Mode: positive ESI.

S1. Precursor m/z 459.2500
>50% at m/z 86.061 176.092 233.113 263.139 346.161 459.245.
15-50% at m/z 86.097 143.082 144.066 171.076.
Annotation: Small ions: 171.076 C7H11N2O3+, 144.066 C6H10NO3+, 143.082 C6H11N2O2+, 86.097 C5H12N+, 86.061 C4H8NO+. Elutes at 2.5 min.

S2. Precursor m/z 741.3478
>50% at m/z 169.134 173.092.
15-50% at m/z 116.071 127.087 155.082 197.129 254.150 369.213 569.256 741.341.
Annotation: Small ions: 173.092 C7H13N2O3+, 169.134 C9H17N2O+, 155.082 C7H11N2O2+, 127.087 C6H11N2O+, 116.071 C5H10NO2+. Elutes at 2.6 min.

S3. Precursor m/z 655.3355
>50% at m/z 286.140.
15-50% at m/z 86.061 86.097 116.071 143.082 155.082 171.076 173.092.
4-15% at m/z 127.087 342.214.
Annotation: Small ions: 173.092 C7H13N2O3+, 171.076 C7H11N2O3+, 155.082 C7H11N2O2+, 143.082 C6H11N2O2+, 127.087 C6H11N2O+, 116.071 C5H10NO2+, 86.097 C5H12N+, 86.061 C4H8NO+. Elutes at 2.6 min.

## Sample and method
Organism: Alteromonas
MS platform: Q Exactive
Extract: PPL SPE, acidified to pH 2
Method: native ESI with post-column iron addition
Genotype: wild type
Medium: iron-supplemented medium
Title: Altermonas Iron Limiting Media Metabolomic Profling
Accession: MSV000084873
